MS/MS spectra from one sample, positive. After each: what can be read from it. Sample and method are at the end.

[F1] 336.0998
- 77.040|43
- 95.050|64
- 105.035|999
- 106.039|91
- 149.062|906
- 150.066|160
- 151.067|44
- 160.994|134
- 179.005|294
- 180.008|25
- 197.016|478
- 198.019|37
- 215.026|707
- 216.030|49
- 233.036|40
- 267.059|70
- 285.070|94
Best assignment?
Tentative formulas, best first: C15H18N3O4S+ (98% of fragment height). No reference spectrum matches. Retention 6.0 min.

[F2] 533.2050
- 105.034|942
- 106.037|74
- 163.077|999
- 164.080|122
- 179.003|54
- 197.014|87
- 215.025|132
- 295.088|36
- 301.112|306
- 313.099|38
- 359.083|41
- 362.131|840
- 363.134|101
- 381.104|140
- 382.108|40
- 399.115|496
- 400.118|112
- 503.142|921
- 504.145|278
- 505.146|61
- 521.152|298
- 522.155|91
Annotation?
Tentative composition C26H26FN8O4+. The call may need more than this one scan. Estimated probability 0.63. Retention 6.7 min.
Chance of each structure for C26H25FN8O4 [M+H]+: C#CCN(Cc1cc2c(=O)[nH]c(C)nc2cc1C)c1ccc(C(=O)NC(CCc2nn[nH]n2)C(=O)O)c(F)c1 0.43; other 0.57

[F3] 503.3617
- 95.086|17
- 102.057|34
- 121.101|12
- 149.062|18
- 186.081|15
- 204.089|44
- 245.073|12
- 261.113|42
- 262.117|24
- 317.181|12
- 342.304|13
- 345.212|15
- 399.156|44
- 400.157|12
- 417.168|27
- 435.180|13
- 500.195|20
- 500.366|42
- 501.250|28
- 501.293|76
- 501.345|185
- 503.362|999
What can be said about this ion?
Small ions: 102.057 C4H8NO2+, 95.086 C7H11+. No formula scored well. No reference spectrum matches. Retention 5.7 min.

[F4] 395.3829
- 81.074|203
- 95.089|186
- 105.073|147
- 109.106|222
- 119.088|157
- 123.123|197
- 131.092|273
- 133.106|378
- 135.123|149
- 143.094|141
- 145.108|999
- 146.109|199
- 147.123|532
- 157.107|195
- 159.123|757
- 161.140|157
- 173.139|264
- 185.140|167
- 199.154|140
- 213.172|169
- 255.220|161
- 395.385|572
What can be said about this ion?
Small ions: 161.140 C6H17N4O+. No formula scored well. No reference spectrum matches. Retention 7.9 min.

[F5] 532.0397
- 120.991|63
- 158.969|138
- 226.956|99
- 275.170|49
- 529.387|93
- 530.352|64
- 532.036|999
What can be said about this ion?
Reads as inorganic or metal-containing ion. A better scan would help confirm this. Estimated probability 0.55. Retention 9.6 min.

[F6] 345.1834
- 93.071|48 [C7H9+]
- 95.087|31 [C7H11+]
- 98.976|47
- 105.034|448 [C7H5O+]
- 106.039|52
- 107.090|35
- 147.119|31
- 158.981|33 [C3H5NaO4P+]
- 163.077|382 [C10H11O2+]
- 215.044|87 [C7H13NaO4P+]
- 233.058|134 [C7H15NaO5P+]
- 234.061|28
- 284.295|35
- 289.121|538 [C11H23NaO5P+]
- 290.127|37
- 343.226|142
- 345.182|999 [precursor]
What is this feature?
C15H31NaO5P+; most likely C15H31O5P as [M+Na]+. No structure assigned. Likely class: Organic phosphonic acids and derivatives. A better scan would help confirm this. Estimated probability 0.71. Retention 6.4 min.
Chance of each structure for C15H31O5P [M+Na]+: butyl 3-dibutoxyphosphorylpropanoate, CCCCOC(=O)CCP(=O)(OCCCC)OCCCC 0.33; butyl 2-dibutoxyphosphorylpropanoate, CCCCOC(=O)C(C)P(=O)(OCCCC)OCCCC 0.05; other 0.62

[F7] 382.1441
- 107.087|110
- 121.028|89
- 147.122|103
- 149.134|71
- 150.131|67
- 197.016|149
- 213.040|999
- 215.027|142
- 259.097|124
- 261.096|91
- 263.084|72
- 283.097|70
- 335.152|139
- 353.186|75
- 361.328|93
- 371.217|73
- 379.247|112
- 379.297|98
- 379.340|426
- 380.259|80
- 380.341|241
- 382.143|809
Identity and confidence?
Small ions: 149.134 C11H17+, 107.087 C8H11+. No formula scored well. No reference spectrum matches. Retention 5.8 min.

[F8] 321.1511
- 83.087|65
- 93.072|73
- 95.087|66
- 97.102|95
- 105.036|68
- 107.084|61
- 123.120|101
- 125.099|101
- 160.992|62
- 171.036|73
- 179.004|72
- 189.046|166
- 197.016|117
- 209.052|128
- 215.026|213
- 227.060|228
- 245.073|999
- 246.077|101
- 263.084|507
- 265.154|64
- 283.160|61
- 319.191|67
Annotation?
Small ions: 97.102 C7H13+, 95.087 C7H11+, 83.087 C6H11+. No formula scored well. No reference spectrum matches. Retention 5.8 min.

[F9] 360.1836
- 95.049|22
- 105.034|999 [C7H5O+]
- 106.038|72
- 160.992|29
- 163.077|917 [C10H11O2+]
- 164.080|84
- 179.003|65
- 197.014|109
- 215.024|161
Annotation?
[M+NH4]+ of C20H22O5; best candidate, uncertain: Di(propylene glycol) dibenzoate, CC(COCC(C)OC(=O)c1ccccc1)OC(=O)c1ccccc1. Likely class: Benzene and substituted derivatives. Estimated probability 0.61. Retention 6.7 min.
Chance of each structure for C20H22O5 [M+NH4]+: Di(propylene glycol) dibenzoate, CC(COCC(C)OC(=O)c1ccccc1)OC(=O)c1ccccc1 0.61; 2-(2-benzoyloxypropoxy)propyl benzoate, CC(COC(=O)c1ccccc1)OCC(C)OC(=O)c1ccccc1 0.14; 2-(1-benzoyloxypropan-2-yloxy)propyl benzoate, CC(COC(=O)c1ccccc1)OC(C)COC(=O)c1ccccc1 0.06; 3-(3-benzoyloxypropoxy)propyl benzoate, O=C(OCCCOCCCOC(=O)c1ccccc1)c1ccccc1 0.04; other 0.15

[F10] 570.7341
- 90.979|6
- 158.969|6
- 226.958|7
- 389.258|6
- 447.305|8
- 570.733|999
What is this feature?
Reads as inorganic or metal-containing ion. A better scan would help confirm this. Estimated probability 0.78. Retention 10.0 min.

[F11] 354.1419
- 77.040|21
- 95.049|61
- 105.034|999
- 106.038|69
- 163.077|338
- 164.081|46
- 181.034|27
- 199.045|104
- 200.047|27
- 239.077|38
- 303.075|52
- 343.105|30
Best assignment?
No formula scored well. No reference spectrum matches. Retention 6.7 min.

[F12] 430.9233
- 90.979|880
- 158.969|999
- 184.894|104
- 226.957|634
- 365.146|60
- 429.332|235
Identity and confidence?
Reads as inorganic or metal-containing ion. Estimated probability 0.80. Retention 10.1 min.

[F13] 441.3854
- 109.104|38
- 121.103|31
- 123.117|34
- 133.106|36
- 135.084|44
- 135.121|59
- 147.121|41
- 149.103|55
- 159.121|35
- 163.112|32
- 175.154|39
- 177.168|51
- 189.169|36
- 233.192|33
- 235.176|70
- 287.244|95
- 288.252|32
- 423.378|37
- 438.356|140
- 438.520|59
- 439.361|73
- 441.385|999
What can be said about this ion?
Mass differences fit H2O to 423.378. Small ions: 121.103 C9H13+. No formula scored well. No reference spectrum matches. Retention 8.9 min.

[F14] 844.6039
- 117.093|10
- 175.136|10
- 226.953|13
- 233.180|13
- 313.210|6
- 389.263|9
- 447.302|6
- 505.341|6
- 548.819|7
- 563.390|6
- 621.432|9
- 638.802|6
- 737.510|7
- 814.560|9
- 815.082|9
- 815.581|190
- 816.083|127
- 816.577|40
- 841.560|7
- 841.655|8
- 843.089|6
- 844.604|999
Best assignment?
Mass differences fit C2H4 to 816.577. Small ions: 117.093 C6H13O2+. No formula scored well. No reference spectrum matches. Retention 9.9 min.

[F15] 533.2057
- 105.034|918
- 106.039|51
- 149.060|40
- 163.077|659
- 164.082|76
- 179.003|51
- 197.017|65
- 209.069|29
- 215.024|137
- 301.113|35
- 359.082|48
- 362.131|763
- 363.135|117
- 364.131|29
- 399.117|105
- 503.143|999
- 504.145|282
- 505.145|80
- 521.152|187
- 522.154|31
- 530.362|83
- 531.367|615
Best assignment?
Tentative composition C26H26FN8O4+. The call may need more than this one scan. Estimated probability 0.63. Retention 6.6 min.
Chance of each structure for C26H25FN8O4 [M+H]+: C#CCN(Cc1cc2c(=O)[nH]c(C)nc2cc1C)c1ccc(C(=O)NC(CCc2nn[nH]n2)C(=O)O)c(F)c1 0.43; other 0.57

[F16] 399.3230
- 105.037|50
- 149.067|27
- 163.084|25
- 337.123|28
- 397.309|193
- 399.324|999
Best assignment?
Tentative formulas, best first: C22H43N2O4+ (66% of fragment height). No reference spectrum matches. Retention 8.0 min.

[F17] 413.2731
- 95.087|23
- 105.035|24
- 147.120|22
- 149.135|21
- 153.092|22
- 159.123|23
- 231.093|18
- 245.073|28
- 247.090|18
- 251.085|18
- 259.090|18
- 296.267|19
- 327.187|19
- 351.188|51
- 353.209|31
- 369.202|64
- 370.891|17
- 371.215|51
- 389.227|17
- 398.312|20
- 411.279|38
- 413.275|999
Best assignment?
Small ions: 95.087 C7H11+. No formula scored well. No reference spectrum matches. Retention 5.6 min.

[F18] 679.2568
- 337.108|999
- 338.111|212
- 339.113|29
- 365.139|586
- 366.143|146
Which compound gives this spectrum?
Tentative formulas, best first: C33H43O15+ (100% of fragment height); C31H44NaO15+ (100% of fragment height). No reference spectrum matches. Retention 6.5 min.

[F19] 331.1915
- 95.051|27
- 95.085|25
- 105.034|273 [C7H5O+]
- 105.068|30
- 106.038|38
- 119.050|356 [C8H7O+]
- 120.053|24
- 149.061|999 [C9H9O2+]
- 150.066|91
- 163.077|573 [C10H11O2+]
- 164.081|49
- 193.123|21
- 197.014|30
- 215.025|42
- 225.053|21
- 245.069|20
- 311.197|53
- 329.205|68
- 331.192|86 [precursor]
Identity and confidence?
[M+Na]+ of C18H28O4; best candidate, uncertain: 2-(2-heptoxyethoxy)ethyl benzoate, CCCCCCCOCCOCCOC(=O)c1ccccc1. Estimated probability 0.56. Retention 6.4 min.
Chance of each structure for C18H28O4 [M+Na]+: 2-(2-heptoxyethoxy)ethyl benzoate, CCCCCCCOCCOCCOC(=O)c1ccccc1 0.56; other 0.44

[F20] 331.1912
- 81.071|42 [C6H9+]
- 95.087|37
- 105.035|306 [C7H5O+]
- 135.045|31
- 149.061|999 [C9H9O2+]
- 150.064|104
- 163.076|37
- 267.165|29
- 311.194|63
- 329.206|73
- 331.191|208 [precursor]
Which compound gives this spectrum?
[M+Na]+ of C18H28O4; best candidate, uncertain: 2-(2-heptoxyethoxy)ethyl benzoate, CCCCCCCOCCOCCOC(=O)c1ccccc1. Estimated probability 0.57. Retention 6.4 min.
Chance of each structure for C18H28O4 [M+Na]+: 2-(2-heptoxyethoxy)ethyl benzoate, CCCCCCCOCCOCCOC(=O)c1ccccc1 0.57; other 0.43

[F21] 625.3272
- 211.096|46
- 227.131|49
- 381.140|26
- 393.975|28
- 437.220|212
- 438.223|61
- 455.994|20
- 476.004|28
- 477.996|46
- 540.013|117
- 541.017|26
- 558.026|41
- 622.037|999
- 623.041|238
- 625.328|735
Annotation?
Tentative composition C30H50NaO12+. A better scan would help confirm this. Much of the strong signal is not assigned to this ion. Retention 5.8 min.

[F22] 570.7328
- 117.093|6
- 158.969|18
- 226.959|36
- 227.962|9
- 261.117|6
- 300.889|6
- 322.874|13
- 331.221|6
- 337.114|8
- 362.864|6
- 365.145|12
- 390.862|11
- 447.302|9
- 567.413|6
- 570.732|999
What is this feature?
Reads as inorganic or metal-containing ion. Estimated probability 0.80. Retention 10.0 min.

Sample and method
Organism or sample type: Homo sapiens
Instrument: impact
Study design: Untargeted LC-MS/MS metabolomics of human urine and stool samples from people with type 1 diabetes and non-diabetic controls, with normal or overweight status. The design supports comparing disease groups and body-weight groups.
Sample: material: Urine; method: C18 RP-UHPLC, positive mode, Bruker Maxis Impact
Title: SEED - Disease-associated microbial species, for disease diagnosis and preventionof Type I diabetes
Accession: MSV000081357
